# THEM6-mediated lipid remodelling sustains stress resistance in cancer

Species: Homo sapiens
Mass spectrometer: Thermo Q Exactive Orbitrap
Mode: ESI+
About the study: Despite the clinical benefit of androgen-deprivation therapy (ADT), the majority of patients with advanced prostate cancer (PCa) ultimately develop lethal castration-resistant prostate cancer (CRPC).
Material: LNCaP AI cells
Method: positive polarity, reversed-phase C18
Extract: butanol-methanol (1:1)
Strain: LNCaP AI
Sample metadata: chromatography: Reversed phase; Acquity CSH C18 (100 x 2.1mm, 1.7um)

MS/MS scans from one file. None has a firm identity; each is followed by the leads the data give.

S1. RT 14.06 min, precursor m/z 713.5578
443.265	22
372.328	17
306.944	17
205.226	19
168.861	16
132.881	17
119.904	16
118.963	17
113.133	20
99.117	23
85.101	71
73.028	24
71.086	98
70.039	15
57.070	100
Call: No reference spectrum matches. No confident formula. Small ions: 99.117 C7H15+, 85.101 C6H13+, 73.028 C3H5O2+, 71.086 C5H11+, 70.039 C2H4N3+, 57.070 C4H9+.

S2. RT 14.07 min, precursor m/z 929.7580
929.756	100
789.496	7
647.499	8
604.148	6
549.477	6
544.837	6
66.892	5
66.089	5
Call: The ion is C59H102NaO6+. This ion alone may not settle the call.

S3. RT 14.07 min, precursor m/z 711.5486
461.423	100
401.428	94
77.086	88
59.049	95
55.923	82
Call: The ion is C47H76KO2+. This ion alone may not settle the call. Much of the strong signal is not assigned to this ion.

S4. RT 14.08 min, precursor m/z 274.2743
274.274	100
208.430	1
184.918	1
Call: The ion is C16H36NO2+. A better scan would help confirm this.

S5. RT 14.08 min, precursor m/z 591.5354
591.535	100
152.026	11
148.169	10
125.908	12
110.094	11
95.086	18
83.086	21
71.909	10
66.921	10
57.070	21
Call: Main product ions: 95.086 C7H11+, 83.086 C6H11+, 57.070 C4H9+. Tentative composition C38H71O4+.

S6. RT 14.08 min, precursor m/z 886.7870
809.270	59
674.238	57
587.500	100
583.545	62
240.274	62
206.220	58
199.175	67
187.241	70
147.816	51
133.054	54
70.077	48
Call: Tentative composition C56H104NO6+. Much of the strong signal is not assigned to this ion.

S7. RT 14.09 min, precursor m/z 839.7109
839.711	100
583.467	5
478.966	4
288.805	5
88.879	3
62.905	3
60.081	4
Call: The ion is C52H96NaO6+. This ion alone may not settle the call.

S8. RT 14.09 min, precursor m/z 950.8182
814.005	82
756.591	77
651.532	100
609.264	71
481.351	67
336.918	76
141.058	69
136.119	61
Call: The ion is C61H108NO6+. Much of the strong signal is not assigned to this ion.

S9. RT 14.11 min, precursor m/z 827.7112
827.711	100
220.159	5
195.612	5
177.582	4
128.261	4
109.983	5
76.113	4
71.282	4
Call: Tentative composition C51H96NaO6+. A better scan would help confirm this.

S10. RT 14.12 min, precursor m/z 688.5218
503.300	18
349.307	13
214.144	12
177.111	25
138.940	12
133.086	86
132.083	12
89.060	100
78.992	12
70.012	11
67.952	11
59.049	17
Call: Fragments: 214.144 C11H20NO3+, 177.111 C8H17O4+, 133.086 C6H13O3+, 89.060 C4H9O2+, 59.049 C3H7O+. C34H74NO12+; most likely C34H70O12 as [M+NH4]+. No structure assigned. Class: Organooxygen compounds. Estimated probability 0.84.
Ranked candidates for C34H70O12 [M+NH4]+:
- 36% CCCCCCCCCCCCOCCOCCOCCOCCOCCOCCOCCOCCOCCOCCOCCO
- 4% CCCCCCCCCCC(C)OCCOCCOCCOCCOCCOCCOCCOCCOCCOCCOCCO (in silico)
- 60% none of these

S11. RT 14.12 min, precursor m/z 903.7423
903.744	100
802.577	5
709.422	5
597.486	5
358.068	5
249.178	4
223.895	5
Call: Tentative composition C57H100NaO6+.

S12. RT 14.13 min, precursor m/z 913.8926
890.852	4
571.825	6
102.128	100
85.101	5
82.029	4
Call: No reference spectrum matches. No confident formula. Small ions: 102.128 C6H16N+, 85.101 C6H13+.

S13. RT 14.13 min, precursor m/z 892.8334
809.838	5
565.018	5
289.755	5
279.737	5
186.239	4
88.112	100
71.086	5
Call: Tentative composition C56H110NO6+. Estimated probability 0.89.

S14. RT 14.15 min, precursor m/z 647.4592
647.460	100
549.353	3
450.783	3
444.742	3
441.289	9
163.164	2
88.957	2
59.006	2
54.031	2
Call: Tentative composition C42H64O3P+.

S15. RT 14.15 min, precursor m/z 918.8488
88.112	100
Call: Tentative composition C58H112NO6+. Estimated probability 0.74.

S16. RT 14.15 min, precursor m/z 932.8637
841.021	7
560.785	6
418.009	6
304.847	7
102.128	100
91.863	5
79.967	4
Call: Tentative composition C59H114NO6+. Estimated probability 0.72.

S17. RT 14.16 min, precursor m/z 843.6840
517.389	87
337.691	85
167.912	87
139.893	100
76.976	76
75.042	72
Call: The ion is C51H96KO6+. This ion alone may not settle the call. Much of the strong signal is not assigned to this ion.

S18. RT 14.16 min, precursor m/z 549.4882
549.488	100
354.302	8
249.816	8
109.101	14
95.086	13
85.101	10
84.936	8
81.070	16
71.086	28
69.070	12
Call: Assigned ions: 109.101 C8H13+, 95.086 C7H11+, 85.101 C6H13+, 81.070 C6H9+, 71.086 C5H11+, 69.070 C5H9+. Tentative composition C35H65O4+.

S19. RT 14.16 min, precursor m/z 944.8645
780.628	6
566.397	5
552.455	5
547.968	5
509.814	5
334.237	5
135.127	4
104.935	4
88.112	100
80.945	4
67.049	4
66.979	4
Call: Tentative composition C60H114NO6+. Estimated probability 0.84.

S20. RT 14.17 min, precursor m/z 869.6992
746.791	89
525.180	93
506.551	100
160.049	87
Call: The ion is C53H98KO6+. This ion alone may not settle the call.

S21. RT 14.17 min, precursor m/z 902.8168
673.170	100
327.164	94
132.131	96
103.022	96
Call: The ion is C57H108NO6+. Much of the strong signal is not assigned to this ion.

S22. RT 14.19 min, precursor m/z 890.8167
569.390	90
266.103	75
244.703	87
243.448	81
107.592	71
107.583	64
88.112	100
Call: Tentative composition C56H108NO6+. Much of the strong signal is not assigned to this ion.
